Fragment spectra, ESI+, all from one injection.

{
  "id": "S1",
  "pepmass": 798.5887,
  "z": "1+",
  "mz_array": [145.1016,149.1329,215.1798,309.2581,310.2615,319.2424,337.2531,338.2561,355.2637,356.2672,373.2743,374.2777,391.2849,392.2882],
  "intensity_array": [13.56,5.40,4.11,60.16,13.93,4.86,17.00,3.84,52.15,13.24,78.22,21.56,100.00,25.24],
  "label": ["C11H13+","C11H17+","C16H23+","C23H33+","","C24H31+","C24H33O+","","C24H35O2+","","C24H37O3+","","C24H39O4+",""]
}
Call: [2M+NH4]+ of C24H38O4; a weak lead is 12-Ketolithocholic acid, CC(CCC(=O)O)C1CCC2C3CCC4CC(O)CCC4(C)C3CC(=O)C12C or something close to it. Another ion of the same compound would help confirm this. Elutes at 4.7 min.

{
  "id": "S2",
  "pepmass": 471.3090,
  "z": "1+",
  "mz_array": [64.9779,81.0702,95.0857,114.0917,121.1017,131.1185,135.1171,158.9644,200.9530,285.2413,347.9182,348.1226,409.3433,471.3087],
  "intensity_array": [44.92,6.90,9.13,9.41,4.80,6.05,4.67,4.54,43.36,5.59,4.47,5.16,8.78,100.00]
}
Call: Composition C27H44NaO5+; not identified further. Another ion of the same compound would help confirm this. Elutes at 4.7 min.

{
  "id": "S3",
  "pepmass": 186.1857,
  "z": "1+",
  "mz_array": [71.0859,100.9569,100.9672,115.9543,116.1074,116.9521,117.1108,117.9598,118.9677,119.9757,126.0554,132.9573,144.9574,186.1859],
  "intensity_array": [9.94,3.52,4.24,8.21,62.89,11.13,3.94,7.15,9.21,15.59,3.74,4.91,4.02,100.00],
  "label": ["C5H11+","","","","C6H14NO+","","","","","","","","","C11H24NO+ precursor"]
}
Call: C11H24NO+; most likely C11H23NO as [M+H]+. No structure assigned. Elutes at 4.8 min.
Structure candidates for C11H23NO [M+H]+, most likely first: CCC(C)CNC(=O)C(C)C(C)C (in silico) 8%; N-[(2S)-2-methylbutyl]hexanamide, CCCCCC(=O)NCC(C)CC 7%; 3-methyl-N-(2-methylbutyl)pentanamide, CCC(C)CNC(=O)CC(C)CC 6%; N-pentylhexanamide, CCCCCNC(=O)CCCCC 3%; none of these 76%

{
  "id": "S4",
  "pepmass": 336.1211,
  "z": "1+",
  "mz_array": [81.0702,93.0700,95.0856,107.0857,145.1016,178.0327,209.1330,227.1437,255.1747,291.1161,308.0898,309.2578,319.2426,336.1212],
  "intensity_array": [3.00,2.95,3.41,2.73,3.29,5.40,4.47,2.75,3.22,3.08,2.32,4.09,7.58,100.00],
  "label": ["C6H9+","C7H9+","C7H11+","C8H11+","C11H13+","","C16H17+","C16H19O+","","","C16H15NNaO4+","","","C18H19NNaO4+ precursor"]
}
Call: Composition C18H19NNaO4+; not identified further. Class: Coumarins and derivatives. Another ion of the same compound would help confirm this. Elutes at 4.6 min.

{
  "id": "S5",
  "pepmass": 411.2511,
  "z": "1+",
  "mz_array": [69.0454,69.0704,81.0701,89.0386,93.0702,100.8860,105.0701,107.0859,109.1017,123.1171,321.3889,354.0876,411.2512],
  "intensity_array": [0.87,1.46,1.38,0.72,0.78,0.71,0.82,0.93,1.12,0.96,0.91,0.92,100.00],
  "label": ["","C5H9+","C6H9+","C7H5+","C7H9+","","C8H9+","C8H11+","C8H13+","C9H15+","","","C24H36NaO4+ precursor"]
}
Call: Ion formula probably C24H36NaO4+. Elutes at 4.8 min.
Structure candidates for C24H36O4 [M+Na]+, most likely first: CCCCCc1cc(O)c(CC=C(C)CCC=C(C)C)c(O)c1C(=O)OCC 13%; CCCCCc1c(CC=C(C)CCC=C(C)C)c(O)cc(O)c1C(=O)OCC 8%; CCCCCCCc1cc(O)c(CC=C(C)CCC=C(C)C)c(O)c1C(=O)O 4%; none of these 75%

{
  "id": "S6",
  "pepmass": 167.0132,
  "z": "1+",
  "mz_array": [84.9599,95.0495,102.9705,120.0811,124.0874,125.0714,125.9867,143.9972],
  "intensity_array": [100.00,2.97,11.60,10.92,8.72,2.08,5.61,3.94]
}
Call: Reads as calcium adduct ion (CaC5H7N2O2+). Elutes at 4.8 min.

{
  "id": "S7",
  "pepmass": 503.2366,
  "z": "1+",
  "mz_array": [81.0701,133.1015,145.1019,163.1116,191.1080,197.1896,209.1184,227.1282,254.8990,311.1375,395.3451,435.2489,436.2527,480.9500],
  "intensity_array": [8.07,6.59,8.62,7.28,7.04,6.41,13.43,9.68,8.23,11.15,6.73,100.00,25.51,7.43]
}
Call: By mass alone: 145.1019 C11H13+, 133.1015 C10H13+, 81.0701 C6H9+. Elutes at 4.7 min.

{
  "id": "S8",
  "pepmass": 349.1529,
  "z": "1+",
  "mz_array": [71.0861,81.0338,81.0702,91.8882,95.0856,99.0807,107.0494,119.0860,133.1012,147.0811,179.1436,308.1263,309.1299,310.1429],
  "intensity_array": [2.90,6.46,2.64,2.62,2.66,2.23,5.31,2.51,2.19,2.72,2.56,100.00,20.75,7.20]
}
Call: By mass alone: 107.0494 C7H7O+, 81.0338 C5H5O+. Elutes at 4.6 min.

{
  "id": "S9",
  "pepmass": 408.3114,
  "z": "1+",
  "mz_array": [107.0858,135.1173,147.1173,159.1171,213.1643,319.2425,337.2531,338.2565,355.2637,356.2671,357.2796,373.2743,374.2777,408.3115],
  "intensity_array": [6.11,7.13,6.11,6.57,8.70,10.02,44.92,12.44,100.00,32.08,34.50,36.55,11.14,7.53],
  "label": ["C8H11+","C10H15+","C11H15+","C12H15+","C16H21+","C24H31+","C24H33O+","","C24H35O2+","","","C24H37O3+","","C24H42NO4+ precursor"]
}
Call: [M+NH4]+ of C24H38O4; a weak lead is 7alpha-hydroxy-3-oxo-5beta-cholan-24-oate, CC(CCC(=O)O)C1CCC2C3C(O)CC4CC(=O)CCC4(C)C3CCC12C or something close to it. Class: Steroids and steroid derivatives. Elutes at 5.0 min.
Structure candidates for C24H38O4 [M+NH4]+, most likely first: 7alpha-hydroxy-3-oxo-5beta-cholan-24-oate, CC(CCC(=O)O)C1CCC2C3C(O)CC4CC(=O)CCC4(C)C3CCC12C 42%; 12alpha-hydroxy-3-oxo-5beta-cholan-24-oate, CC(CCC(=O)O)C1CCC2C3CCC4CC(=O)CCC4(C)C3CC(O)C12C 24%; 3beta-Hydroxy-11-oxo-5beta-cholan-24-oic Acid, CC(CCC(=O)O)C1CCC2C3CCC4CC(O)CCC4(C)C3C(=O)CC12C 6%; CC(CCC(=O)O)C1CCC2C3CC(=O)C4CC(O)CCC4(C)C3CCC12C 5%; none of these 23%

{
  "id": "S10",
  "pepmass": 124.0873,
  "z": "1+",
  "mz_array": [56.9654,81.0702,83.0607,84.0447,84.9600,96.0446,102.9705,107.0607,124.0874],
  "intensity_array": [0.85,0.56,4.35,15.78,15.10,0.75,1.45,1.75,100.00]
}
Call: Composition C6H10N3+; not identified further. May be an in-source fragment. Elutes at 4.7 min.

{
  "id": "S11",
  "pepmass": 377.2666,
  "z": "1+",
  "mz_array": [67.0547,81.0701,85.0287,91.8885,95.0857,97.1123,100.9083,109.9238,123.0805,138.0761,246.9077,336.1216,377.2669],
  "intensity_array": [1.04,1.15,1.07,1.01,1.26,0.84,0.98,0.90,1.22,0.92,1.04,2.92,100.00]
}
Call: Ion formula probably C21H38NaO4+. A better scan would help confirm this. Elutes at 4.7 min.

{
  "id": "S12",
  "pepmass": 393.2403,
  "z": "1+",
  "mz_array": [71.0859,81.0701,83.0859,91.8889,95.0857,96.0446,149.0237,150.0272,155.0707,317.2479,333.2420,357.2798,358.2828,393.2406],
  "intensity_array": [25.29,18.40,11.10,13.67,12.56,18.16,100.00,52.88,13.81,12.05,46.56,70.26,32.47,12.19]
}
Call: Ion formula probably C21H38KO4+. Another ion of the same compound would help confirm this. Elutes at 5.0 min.

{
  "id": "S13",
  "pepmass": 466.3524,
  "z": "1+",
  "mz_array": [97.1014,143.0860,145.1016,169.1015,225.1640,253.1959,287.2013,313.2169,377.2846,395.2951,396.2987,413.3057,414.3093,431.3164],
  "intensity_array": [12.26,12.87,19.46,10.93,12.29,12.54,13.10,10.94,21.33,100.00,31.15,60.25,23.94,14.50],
  "label": ["C7H13+","C11H11+","C11H13+","C13H13+","C17H21+","C19H25+","","","C27H37O+","C27H39O2+","","C27H41O3+","","C27H43O4+"]
}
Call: C27H48NO5+; most likely C27H44O5 as [M+NH4]+. No structure assigned. Class: Steroids and steroid derivatives. Elutes at 4.7 min.
Structure candidates for C27H44O5 [M+NH4]+, most likely first: CC(=CCCC(C)C1CCC2C3C(O)CC4CC(O)CCC4(C)C3CC(O)C12C)C(=O)O 30%; C=CCC1C(O)C2C(CC(O)C3(C)C(C(C)CCC(=O)O)CCC23)C2(C)CCC(O)CC12 7%; none of these 63%

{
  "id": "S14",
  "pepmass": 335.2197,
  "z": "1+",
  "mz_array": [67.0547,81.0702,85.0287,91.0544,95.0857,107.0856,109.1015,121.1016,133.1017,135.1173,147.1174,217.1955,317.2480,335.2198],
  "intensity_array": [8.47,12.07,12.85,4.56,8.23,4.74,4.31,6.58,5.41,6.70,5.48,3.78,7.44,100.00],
  "label": ["C5H7+","C6H9+","C4H5O2+","C7H7+","C7H11+","C8H11+","C8H13+","C9H13+","C10H13+","C10H15+","C11H15+","C16H25+","","C18H32NaO4+ precursor"]
}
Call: C18H32NaO4+; most likely C18H32O4 as [M+Na]+. No structure assigned. Elutes at 4.9 min.

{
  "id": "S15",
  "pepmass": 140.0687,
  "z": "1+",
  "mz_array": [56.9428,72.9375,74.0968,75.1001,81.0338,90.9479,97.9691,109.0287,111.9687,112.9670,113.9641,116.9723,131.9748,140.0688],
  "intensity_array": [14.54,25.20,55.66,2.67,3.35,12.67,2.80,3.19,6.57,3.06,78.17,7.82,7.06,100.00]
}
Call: Reads as inorganic or metal-containing ion. A better scan would help confirm this. Elutes at 4.8 min.

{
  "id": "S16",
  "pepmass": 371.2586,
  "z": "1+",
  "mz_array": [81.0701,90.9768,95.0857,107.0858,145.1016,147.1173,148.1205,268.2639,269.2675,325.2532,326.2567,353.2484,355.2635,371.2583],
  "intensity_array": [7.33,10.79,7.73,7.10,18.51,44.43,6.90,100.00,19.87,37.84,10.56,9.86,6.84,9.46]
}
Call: Composition C24H35O3+; not identified further. Much of the strong signal is not assigned to this ion. Elutes at 4.8 min.

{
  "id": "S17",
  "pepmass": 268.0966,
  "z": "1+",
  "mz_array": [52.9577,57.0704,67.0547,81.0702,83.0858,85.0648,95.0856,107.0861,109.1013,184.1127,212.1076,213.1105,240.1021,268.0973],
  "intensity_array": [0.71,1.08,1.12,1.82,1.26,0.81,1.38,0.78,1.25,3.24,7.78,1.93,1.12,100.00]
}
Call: Ranked ion formulas (unconfirmed): C16H14NO3+ (score 0.57, explains 83%). If C16H14NO3+: fragment formulas: 240.1021 C15H14NO2+, 212.1076 C14H14NO+, 184.1127 C13H14N+, 81.0702 C6H9+, 67.0547 C5H7+. Neutral losses: CO to 240.1021. Elutes at 4.6 min.

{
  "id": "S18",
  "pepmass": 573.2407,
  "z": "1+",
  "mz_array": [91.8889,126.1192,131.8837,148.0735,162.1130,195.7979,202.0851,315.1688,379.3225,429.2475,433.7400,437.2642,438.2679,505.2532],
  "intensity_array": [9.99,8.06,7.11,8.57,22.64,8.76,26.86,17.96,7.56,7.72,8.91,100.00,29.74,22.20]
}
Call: Ranked ion formulas (unconfirmed): C31H38N2NaO5S+ (score 0.15, explains 71%). By mass alone: 162.1130 C7H16NO3+. Elutes at 5.0 min.

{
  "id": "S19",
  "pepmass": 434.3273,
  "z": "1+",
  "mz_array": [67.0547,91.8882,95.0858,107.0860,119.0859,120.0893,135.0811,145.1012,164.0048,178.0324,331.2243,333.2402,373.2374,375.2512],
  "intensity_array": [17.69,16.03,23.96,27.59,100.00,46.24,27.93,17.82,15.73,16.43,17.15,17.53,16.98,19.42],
  "label": ["C5H7+","","C7H11+","C8H11+","C9H11+","","C9H11O+","C11H13+","","","","","",""]
}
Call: Ion formula probably C26H44NO4+. Elutes at 4.7 min.

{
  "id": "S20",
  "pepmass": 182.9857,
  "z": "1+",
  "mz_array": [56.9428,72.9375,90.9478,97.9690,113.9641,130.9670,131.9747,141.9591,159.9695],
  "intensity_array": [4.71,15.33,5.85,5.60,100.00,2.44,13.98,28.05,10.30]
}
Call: Reads as inorganic or metal-containing ion. Elutes at 4.8 min.

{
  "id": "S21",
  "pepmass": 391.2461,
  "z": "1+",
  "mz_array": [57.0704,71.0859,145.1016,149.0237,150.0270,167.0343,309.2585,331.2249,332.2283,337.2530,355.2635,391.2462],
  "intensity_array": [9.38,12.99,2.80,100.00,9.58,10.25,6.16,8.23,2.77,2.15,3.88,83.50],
  "label": ["C4H9+","C5H11+","","C8H5O3+","","C8H7O4+","","C19H32NaO3+","","","","C21H36NaO5+ precursor"]
}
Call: C21H36NaO5+; most likely C21H36O5 as [M+Na]+. No structure assigned. A better scan would help confirm this. Elutes at 4.8 min.

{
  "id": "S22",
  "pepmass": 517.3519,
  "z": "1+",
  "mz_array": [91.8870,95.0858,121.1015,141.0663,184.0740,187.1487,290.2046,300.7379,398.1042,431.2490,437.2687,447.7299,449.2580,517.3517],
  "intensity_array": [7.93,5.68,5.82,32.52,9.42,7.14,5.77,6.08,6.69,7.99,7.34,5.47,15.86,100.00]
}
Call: Ion formula probably C29H50NaO6+. Another ion of the same compound would help confirm this. Elutes at 4.9 min.

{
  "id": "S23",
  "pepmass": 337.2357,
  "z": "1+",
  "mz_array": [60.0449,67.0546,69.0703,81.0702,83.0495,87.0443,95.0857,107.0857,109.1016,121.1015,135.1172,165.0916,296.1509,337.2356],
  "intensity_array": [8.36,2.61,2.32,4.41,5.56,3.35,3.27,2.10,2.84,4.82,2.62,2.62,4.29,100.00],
  "label": ["","C5H7+","C5H9+","C6H9+","C5H7O+","C4H7O2+","C7H11+","C8H11+","C8H13+","C9H13+","C10H15+","C10H13O2+","","C18H34NaO4+ precursor"]
}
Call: C18H34NaO4+; most likely C18H34O4 as [M+Na]+. No structure assigned. Another ion of the same compound would help confirm this. Elutes at 4.7 min.

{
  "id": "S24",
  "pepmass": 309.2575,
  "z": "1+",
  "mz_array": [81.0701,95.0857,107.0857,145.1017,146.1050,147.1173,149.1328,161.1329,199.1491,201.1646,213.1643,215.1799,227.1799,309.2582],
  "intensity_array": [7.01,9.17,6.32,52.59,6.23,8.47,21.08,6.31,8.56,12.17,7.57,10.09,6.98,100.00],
  "label": ["C6H9+","C7H11+","C8H11+","C11H13+","","C11H15+","C11H17+","C12H17+","C15H19+","C15H21+","C16H21+","C16H23+","C17H23+","C23H33+ precursor"]
}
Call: Ion formula probably C23H33+. May be an in-source fragment. Elutes at 4.7 min.

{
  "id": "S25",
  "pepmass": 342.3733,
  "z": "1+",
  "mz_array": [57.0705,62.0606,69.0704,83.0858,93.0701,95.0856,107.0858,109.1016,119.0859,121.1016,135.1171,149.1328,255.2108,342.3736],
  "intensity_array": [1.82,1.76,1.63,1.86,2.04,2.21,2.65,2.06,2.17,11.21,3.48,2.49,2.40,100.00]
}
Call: Ion formula probably C22H48NO+. Elutes at 4.9 min.

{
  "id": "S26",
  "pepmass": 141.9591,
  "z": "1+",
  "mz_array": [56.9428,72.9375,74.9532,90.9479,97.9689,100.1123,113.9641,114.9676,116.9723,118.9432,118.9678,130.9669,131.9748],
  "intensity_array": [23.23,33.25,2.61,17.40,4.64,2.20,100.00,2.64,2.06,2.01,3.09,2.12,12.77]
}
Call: Reads as inorganic or metal-containing ion. Elutes at 4.9 min.

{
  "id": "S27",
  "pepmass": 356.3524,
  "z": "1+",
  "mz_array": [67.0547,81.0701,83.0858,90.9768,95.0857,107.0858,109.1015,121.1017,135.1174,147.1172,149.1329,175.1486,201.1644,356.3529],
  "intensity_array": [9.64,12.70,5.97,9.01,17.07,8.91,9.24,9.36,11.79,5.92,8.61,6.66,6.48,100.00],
  "label": ["C5H7+","C6H9+","C6H11+","","C7H11+","C8H11+","C8H13+","C9H13+","C10H15+","C11H15+","C11H17+","C13H19+","","C22H46NO2+ precursor"]
}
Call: Ion formula probably C22H46NO2+. Elutes at 4.9 min.

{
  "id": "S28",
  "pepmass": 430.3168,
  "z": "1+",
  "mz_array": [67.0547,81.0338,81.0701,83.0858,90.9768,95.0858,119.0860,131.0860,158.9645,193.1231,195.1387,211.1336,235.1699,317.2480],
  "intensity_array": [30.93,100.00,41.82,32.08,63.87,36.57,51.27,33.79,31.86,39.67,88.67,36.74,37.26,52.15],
  "label": ["C5H7+","C5H5O+","C6H9+","C6H11+","","C7H11+","C9H11+","C10H11+","","C12H17O2+","C12H19O2+","C12H19O3+","C15H23O2+","C21H33O2+"]
}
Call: Ion formula probably C23H44NO6+. Elutes at 4.9 min.

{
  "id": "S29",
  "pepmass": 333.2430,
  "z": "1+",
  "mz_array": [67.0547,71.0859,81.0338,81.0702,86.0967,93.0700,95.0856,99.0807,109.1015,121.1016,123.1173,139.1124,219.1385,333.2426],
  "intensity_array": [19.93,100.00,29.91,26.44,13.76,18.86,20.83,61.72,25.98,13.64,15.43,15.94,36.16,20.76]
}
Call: By mass alone: 139.1124 C9H15O+, 123.1173 C9H15+, 121.1016 C9H13+, 109.1015 C8H13+, 99.0807 C6H11O+, 95.0856 C7H11+, 93.0700 C7H9+, 86.0967 C5H12N+, 81.0702 C6H9+, 81.0338 C5H5O+, 71.0859 C5H11+, 67.0547 C5H7+. Elutes at 4.7 min.

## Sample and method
Species: Homo sapiens
MS platform: Q Exactive
Material: feces
Method: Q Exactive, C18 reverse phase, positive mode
Extract: methanol-water (1:1)
Treatment: omnivore diet
Material form: aqueous
Project: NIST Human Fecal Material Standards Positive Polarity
